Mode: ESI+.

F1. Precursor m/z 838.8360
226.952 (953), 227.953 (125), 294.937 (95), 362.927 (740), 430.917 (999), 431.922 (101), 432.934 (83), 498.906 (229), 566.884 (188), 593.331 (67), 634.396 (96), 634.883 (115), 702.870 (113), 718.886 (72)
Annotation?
Reads as salt cluster ion (C12H12O24Na13+). Confidence 0.71. It comes off at 10.6 min.

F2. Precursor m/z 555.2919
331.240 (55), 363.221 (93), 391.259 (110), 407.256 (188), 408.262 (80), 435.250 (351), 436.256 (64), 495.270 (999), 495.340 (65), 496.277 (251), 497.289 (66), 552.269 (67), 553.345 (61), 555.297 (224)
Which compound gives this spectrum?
Tentative composition C30H44NaO8+. Confidence 0.60. It comes off at 7.6 min.
Peak assignments: 555.297 C30H44NaO8+ (precursor); 495.270 C28H40NaO6+

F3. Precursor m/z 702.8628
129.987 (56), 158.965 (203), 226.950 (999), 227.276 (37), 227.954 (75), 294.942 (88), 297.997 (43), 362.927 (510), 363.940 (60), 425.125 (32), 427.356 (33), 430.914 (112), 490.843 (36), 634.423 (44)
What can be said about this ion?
Reads as salt cluster ion (C7H14O21P2Na9+). A better scan would help confirm this. Confidence 0.73. It comes off at 10.5 min.

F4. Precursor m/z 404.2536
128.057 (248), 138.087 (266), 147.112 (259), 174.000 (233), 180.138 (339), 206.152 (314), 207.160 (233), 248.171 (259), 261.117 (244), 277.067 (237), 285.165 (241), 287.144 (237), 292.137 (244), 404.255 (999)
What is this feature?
Tentative composition C22H34N3O4+. A better scan would help confirm this. It comes off at 4.6 min.

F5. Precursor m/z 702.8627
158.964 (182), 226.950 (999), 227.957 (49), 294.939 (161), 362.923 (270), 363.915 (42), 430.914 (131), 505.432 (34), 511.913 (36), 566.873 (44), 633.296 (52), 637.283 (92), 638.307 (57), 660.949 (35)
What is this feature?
Reads as salt cluster ion (C7H14O21P2Na9+). A better scan would help confirm this. Confidence 0.76. It comes off at 9.9 min.

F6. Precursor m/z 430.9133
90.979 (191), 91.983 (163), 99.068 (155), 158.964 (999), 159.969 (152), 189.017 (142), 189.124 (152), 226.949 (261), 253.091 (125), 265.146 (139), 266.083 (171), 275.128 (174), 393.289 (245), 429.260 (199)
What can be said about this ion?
Likely inorganic or metal-containing ion. A better scan would help confirm this. Confidence 0.76. It comes off at 9.2 min.

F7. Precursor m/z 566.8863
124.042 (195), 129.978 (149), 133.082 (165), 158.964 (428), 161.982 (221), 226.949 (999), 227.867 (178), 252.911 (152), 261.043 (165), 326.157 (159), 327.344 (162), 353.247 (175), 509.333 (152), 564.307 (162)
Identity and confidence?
Reads as salt cluster ion (C8O8F12Na5+). A better scan would help confirm this. Confidence 0.81. It comes off at 8.6 min.

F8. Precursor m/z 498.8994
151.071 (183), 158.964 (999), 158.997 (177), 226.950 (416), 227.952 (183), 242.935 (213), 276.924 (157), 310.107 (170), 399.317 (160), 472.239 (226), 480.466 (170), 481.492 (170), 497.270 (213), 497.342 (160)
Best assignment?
Likely inorganic or metal-containing ion. A better scan would help confirm this. Confidence 0.73. It comes off at 8.8 min.

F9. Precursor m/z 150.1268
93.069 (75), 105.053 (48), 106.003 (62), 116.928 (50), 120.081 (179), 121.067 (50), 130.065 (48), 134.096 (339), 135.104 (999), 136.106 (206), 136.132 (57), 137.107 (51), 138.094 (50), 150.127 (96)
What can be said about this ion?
Tentative composition C10H16N+. A better scan would help confirm this. Confidence 0.73. It comes off at 3.2 min.
Peak assignments: 150.127 C10H16N+ (precursor); 134.096 C9H12N+; 120.081 C8H10N+; 93.069 C7H9+

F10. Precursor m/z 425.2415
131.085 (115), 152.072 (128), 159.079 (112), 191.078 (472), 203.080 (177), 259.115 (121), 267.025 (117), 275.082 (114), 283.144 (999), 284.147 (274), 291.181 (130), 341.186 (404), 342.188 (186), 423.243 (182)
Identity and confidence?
Ion C25H33N2O4+, likely [M+H]+ of C25H32N2O4; structure open. A better scan would help confirm this. Confidence 0.82. It comes off at 4.5 min.
Peak assignments: 283.144 C17H19N2O2+; 203.080 C11H11N2O2+; 159.079 C11H11O+; 131.085 C10H11+

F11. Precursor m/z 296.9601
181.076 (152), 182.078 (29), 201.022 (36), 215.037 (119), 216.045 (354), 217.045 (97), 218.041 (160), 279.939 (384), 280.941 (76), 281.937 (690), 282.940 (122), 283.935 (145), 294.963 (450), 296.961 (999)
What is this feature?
Likely inorganic or metal-containing ion. Confidence 0.80. It comes off at 4.0 min.

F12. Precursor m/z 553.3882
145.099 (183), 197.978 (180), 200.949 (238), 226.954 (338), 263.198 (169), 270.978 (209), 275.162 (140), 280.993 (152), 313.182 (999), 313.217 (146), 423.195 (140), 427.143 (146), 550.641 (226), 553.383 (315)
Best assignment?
Tentative composition C30H58NaO5S+. A better scan would help confirm this. It comes off at 10.3 min.

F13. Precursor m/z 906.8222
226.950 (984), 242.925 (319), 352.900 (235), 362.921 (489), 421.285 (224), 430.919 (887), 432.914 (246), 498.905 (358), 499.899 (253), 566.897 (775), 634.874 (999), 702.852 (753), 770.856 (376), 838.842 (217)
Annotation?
Reads as salt cluster ion (C13H13O26Na14+). A better scan would help confirm this. Confidence 0.88. It comes off at 9.9 min.

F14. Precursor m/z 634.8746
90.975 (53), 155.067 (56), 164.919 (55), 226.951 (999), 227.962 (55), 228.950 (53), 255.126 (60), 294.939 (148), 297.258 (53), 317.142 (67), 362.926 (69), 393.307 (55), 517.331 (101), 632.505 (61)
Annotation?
Likely inorganic or metal-containing ion. A better scan would help confirm this. Confidence 0.76. It comes off at 9.3 min.

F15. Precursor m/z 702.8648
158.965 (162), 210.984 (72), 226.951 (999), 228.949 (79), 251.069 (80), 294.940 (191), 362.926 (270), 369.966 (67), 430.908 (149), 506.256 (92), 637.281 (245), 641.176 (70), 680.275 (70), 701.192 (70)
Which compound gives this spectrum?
Reads as salt cluster ion (C7H14O21P2Na9+). A better scan would help confirm this. Confidence 0.76. It comes off at 9.4 min.

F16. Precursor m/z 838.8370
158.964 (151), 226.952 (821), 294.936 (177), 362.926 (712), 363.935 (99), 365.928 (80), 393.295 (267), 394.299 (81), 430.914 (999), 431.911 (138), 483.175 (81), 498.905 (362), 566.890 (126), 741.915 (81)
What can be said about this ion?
Reads as salt cluster ion (C12H8O20F6Na11+). A better scan would help confirm this. Confidence 0.90. It comes off at 10.1 min.

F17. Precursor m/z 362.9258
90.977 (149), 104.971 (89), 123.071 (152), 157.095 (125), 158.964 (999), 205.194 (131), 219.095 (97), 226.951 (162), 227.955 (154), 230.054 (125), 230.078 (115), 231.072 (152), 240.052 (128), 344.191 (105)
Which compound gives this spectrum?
Likely inorganic or metal-containing ion. A better scan would help confirm this. Confidence 0.60. It comes off at 10.3 min.

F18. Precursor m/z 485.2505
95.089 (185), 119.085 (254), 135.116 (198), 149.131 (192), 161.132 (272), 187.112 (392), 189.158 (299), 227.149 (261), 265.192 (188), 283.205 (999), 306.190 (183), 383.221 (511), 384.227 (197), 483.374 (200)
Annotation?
Tentative composition C26H38NaO7+. Confidence 0.60. It comes off at 7.1 min.
Peak assignments: 187.112 C13H15O+; 161.132 C12H17+; 135.116 C10H15+; 119.085 C9H11+

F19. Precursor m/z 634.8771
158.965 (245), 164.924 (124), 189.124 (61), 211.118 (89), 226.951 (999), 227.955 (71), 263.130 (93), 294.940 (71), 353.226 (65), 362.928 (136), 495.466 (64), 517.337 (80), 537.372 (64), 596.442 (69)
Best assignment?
Likely inorganic or metal-containing ion. A better scan would help confirm this. Confidence 0.78. It comes off at 9.2 min.

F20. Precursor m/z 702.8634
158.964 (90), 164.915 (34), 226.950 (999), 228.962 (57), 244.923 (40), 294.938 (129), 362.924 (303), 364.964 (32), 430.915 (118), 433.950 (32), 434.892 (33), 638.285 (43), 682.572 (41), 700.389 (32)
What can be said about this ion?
Reads as salt cluster ion (C7H14O21P2Na9+). A better scan would help confirm this. Confidence 0.72. It comes off at 10.0 min.

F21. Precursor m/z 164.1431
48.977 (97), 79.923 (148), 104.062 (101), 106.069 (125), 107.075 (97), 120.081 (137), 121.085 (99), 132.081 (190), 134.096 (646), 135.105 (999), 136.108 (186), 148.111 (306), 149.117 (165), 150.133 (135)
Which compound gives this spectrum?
Ion C11H18N+, likely [M+H]+ of C11H17N; structure open. A better scan would help confirm this. Confidence 0.87. It comes off at 9.9 min.
Peak assignments: 148.111 C10H14N+; 134.096 C9H12N+; 120.081 C8H10N+

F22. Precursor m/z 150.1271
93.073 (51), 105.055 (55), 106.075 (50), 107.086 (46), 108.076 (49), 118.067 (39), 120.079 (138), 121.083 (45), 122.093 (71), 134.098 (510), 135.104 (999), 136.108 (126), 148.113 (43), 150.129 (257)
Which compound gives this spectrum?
Tentative composition C10H16N+. A better scan would help confirm this. Confidence 0.74. It comes off at 4.3 min.
Peak assignments: 134.098 C9H12N+; 120.079 C8H10N+; 107.086 C8H11+

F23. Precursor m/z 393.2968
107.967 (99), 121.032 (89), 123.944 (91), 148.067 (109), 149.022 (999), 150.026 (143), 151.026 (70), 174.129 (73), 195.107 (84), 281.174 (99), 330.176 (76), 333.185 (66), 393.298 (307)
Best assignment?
Composition C22H42NaO4+; not identified further. A better scan would help confirm this. It comes off at 9.2 min.

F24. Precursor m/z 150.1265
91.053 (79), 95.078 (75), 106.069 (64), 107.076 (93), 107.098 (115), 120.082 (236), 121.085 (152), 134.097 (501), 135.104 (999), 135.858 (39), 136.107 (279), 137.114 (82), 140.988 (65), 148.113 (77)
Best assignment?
Tentative composition C10H16N+. A better scan would help confirm this. Confidence 0.79. It comes off at 1.1 min.
Peak assignments: 134.097 C9H12N+; 120.082 C8H10N+; 91.053 C7H7+

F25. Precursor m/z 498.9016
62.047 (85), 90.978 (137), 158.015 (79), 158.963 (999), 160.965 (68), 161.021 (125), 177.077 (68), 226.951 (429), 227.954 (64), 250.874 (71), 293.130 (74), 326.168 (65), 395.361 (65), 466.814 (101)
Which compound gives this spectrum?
Likely inorganic or metal-containing ion. A better scan would help confirm this. Confidence 0.78. It comes off at 9.4 min.

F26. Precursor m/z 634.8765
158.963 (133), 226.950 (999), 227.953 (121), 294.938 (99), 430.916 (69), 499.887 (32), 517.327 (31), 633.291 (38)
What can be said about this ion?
Likely inorganic or metal-containing ion. Confidence 0.80. It comes off at 10.3 min.

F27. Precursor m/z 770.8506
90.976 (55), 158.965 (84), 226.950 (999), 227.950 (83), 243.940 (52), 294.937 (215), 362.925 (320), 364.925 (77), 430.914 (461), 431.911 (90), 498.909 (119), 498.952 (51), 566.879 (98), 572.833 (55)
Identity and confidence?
Reads as salt cluster ion (C11H7O18F6Na10+). Confidence 0.90. It comes off at 10.2 min.

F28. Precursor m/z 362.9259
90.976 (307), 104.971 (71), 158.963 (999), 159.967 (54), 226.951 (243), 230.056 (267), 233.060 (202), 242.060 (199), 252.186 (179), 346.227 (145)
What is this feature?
Likely inorganic or metal-containing ion. Confidence 0.80. It comes off at 9.8 min.

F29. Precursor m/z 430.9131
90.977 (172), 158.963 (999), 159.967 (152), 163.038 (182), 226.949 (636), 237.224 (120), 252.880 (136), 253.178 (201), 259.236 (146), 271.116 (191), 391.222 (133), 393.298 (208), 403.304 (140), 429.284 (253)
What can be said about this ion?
Likely inorganic or metal-containing ion. A better scan would help confirm this. Confidence 0.73. It comes off at 9.2 min.

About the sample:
Source given for the study: Scleractinia
MS platform: maXis
Preparation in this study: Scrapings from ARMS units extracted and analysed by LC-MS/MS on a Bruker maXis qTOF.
This injection: method: maXis qTOF LC-MS; setting: coral reef with pH gradient, Papua New Guinea; material: ARMS unit scrapings
Study: Papua New Guinea pH gradient ARMS
